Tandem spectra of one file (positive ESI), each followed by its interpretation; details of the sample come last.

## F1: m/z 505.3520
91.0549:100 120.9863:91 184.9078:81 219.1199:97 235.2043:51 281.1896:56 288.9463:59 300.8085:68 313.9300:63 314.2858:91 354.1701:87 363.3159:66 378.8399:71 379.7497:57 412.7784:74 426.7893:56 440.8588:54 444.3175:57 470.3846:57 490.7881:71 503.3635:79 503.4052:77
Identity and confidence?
Fragments with one fitting formula: 91.0549 C7H7+. Commonly read as 91.0549 (benzyl or tropylium), though other structures fit. No confident formula. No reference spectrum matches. Elutes at 8.4 min.

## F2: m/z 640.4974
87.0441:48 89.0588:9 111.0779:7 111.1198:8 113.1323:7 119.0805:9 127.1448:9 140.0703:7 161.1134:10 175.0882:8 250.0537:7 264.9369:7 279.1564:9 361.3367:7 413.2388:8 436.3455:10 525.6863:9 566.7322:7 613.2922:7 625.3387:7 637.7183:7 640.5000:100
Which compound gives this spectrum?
Fragments with one fitting formula: 119.0805 C4H11N2O2+, 113.1323 C8H17+, 89.0588 C4H9O2+, 87.0441 C4H7O2+. Commonly read as 89.0588 (polyethylene glycol unit), though other structures fit. No confident formula. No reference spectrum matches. Elutes at 8.3 min.

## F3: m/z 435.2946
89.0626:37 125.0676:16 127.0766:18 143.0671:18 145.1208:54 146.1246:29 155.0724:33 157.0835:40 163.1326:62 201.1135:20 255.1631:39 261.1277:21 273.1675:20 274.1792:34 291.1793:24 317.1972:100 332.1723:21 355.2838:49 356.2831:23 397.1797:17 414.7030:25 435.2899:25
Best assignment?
Likely Bis[2-(2-butoxyethoxy)ethyl] hexandioate, CCCCOCCOCCOC(=O)CCCCC(=O)OCCOCCOCCCC or a close isomer (C22H42O8, [M+H]+). Much of the strong signal is not assigned to this ion. Elutes at 6.2 min.

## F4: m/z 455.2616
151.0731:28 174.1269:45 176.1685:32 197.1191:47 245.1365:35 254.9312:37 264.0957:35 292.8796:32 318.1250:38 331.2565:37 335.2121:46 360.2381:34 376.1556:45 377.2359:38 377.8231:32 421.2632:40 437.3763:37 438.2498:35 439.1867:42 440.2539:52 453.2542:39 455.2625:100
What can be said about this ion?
No confident formula. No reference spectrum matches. Elutes at 5.3 min.

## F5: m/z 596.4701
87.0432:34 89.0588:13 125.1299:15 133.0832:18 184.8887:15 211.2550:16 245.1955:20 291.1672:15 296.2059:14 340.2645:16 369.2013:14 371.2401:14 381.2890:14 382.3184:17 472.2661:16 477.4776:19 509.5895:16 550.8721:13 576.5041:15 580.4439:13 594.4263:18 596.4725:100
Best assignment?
Fragments with one fitting formula: 89.0588 C4H9O2+, 87.0432 C4H7O2+. Commonly read as 89.0588 (polyethylene glycol unit), though other structures fit. No confident formula. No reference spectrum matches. Elutes at 8.4 min.

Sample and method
Source: Homo sapiens
MS platform: maXis
Study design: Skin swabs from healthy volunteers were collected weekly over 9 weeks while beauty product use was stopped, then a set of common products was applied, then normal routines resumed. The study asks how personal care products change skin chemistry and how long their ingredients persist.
Sample metadata: clinical group: healthy; treatment: no beauty products; time: week 1.5; material: skin swab, Arm; method: C18 positive ESI, maXis Q-TOF
Project: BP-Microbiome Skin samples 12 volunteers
